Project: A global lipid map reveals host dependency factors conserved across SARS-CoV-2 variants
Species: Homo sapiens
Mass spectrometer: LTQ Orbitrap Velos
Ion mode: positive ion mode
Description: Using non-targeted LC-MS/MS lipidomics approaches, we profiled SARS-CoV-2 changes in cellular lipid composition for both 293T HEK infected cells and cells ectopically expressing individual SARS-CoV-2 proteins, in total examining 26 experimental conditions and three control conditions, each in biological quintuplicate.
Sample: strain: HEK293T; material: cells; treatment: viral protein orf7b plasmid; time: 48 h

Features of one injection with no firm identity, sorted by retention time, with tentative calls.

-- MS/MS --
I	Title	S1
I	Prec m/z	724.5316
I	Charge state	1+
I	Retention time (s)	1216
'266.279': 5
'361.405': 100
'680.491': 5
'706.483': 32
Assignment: Ion formula C41H75NO7P+; adduct and structure open. A better scan would help confirm this. Much of the strong signal is not assigned to this ion.

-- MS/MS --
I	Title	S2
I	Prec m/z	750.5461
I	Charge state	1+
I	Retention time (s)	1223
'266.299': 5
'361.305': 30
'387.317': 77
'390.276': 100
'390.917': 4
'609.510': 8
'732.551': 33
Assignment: Ion formula probably C43H77NO7P+.

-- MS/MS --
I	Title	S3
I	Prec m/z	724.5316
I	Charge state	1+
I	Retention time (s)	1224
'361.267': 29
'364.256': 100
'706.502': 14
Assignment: Ion formula C41H75NO7P+; adduct and structure open. A better scan would help confirm this.

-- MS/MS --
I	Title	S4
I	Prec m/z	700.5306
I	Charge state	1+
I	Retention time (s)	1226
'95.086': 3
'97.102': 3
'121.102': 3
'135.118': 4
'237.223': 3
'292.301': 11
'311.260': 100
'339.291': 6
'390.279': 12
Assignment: Likely the lipid PE O-34:3 (C39H74NO7P, [M+H]+).
Fragment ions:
  m/z 292.301 C20H38N+
  m/z 311.260 C19H35O3+
  m/z 339.291 C21H39O3+
  m/z 390.279 C20H41NO4P+

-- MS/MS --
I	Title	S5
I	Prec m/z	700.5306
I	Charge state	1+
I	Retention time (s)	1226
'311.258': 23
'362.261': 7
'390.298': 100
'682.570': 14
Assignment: Ion formula probably C39H75NO7P+.

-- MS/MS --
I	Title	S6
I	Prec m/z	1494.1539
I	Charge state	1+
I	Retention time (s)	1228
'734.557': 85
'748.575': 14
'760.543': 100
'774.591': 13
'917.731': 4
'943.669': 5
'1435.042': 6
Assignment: Ion formula probably C80H164N2NaO16P2+. This ion alone may not settle the call. Much of the strong signal is not assigned to this ion.

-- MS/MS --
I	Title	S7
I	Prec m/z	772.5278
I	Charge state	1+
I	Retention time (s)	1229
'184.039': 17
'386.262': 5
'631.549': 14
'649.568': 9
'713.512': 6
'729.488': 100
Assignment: Tentatively the lipid PE O-38:6 (C43H76NO7P, [M+Na]+). A better scan would help confirm this.
Fragment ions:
  m/z 184.039 C11H6NO2+
  m/z 729.488 C41H71NaO7P+ (C2H5N lost)

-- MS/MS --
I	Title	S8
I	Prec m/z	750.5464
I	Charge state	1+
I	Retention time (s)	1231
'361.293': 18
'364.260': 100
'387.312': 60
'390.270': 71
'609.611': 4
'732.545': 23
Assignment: Ion formula C43H77NO7P+; adduct and structure open. A better scan would help confirm this.

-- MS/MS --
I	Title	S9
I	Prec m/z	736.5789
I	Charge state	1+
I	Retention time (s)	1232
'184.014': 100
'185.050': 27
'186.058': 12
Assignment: Tentative formulas, best first: C40H84NO6P2+ (100% of fragment height).

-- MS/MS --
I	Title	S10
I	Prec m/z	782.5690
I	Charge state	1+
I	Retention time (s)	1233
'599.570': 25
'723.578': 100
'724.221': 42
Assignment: Ion formula probably C42H82NNaO8P+. A better scan would help confirm this.

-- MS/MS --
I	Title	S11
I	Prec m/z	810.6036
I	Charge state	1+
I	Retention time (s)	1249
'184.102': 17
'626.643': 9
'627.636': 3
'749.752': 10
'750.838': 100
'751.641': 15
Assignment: Ion formula probably C46H85NO8P+. Much of the strong signal is not assigned to this ion.

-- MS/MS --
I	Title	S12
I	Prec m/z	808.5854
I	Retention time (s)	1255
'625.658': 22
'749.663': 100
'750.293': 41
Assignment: Ion formula probably C44H84NNaO8P+. A better scan would help confirm this. Much of the strong signal is not assigned to this ion.

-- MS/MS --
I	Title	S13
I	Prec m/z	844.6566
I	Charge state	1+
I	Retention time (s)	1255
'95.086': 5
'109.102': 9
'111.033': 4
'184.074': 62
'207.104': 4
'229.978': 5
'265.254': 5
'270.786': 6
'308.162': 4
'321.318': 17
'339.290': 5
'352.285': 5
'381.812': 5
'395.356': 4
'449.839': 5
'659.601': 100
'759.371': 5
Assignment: Low-mass fragments fit 109.102 C8H13+, 95.086 C7H11+.

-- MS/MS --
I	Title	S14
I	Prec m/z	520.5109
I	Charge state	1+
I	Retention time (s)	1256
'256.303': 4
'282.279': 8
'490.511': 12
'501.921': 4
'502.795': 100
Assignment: Reads as inorganic or metal-containing ion. A better scan would help confirm this.

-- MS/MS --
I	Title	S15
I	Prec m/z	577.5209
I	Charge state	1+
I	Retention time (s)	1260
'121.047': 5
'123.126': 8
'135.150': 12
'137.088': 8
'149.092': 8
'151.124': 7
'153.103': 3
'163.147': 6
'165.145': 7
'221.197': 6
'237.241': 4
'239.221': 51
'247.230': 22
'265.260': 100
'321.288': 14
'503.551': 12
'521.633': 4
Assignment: Ion formula probably C37H69O4+. A better scan would help confirm this. Much of the strong signal is not assigned to this ion.

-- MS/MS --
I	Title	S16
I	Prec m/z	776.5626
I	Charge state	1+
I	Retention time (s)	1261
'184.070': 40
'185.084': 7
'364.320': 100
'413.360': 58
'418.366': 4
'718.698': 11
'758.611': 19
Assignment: Ion formula probably C45H79NO7P+. A better scan would help confirm this.

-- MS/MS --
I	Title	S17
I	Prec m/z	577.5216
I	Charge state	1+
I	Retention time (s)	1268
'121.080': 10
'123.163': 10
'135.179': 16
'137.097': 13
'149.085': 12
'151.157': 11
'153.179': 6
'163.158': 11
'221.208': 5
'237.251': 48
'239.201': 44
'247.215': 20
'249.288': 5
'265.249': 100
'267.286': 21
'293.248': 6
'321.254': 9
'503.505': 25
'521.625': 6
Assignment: Ion formula probably C37H69O4+. Much of the strong signal is not assigned to this ion.

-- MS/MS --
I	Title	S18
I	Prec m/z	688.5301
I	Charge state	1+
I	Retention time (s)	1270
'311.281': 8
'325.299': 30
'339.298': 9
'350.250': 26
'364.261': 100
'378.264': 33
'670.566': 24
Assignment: Ion formula probably C38H75NO7P+. A better scan would help confirm this.

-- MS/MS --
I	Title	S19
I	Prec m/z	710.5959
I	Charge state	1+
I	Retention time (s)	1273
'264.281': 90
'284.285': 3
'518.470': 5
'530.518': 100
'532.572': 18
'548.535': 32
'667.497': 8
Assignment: Ion formula probably C42H80NO7+.
Fragment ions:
  m/z 530.518 C32H68NO4+
  m/z 548.535 C40H68+•

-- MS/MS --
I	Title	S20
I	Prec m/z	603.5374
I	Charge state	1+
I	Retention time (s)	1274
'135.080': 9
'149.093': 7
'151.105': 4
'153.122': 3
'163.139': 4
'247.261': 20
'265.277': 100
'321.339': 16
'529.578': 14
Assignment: Ion formula probably C39H71O4+. A better scan would help confirm this. Much of the strong signal is not assigned to this ion.

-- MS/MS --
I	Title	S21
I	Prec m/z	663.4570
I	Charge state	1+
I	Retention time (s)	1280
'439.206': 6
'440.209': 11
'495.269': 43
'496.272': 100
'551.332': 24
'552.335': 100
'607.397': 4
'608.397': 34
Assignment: Likely Tris(2,4-di-tert-butylphenyl)phosphate, CC(C)(C)c1ccc(OP(=O)(Oc2ccc(C(C)(C)C)cc2C(C)(C)C)Oc2ccc(C(C)(C)C)cc2C(C)(C)C)c(C(C)(C)C)c1 (C42H63O4P, [M+H]+).

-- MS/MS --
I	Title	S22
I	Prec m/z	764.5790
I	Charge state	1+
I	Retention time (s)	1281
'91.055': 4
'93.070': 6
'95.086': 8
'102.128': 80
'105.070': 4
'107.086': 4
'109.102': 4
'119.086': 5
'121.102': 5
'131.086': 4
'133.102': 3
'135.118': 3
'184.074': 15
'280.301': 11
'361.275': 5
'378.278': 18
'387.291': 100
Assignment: Low-mass fragments fit 102.128 C6H16N+, 95.086 C7H11+, 93.070 C7H9+.
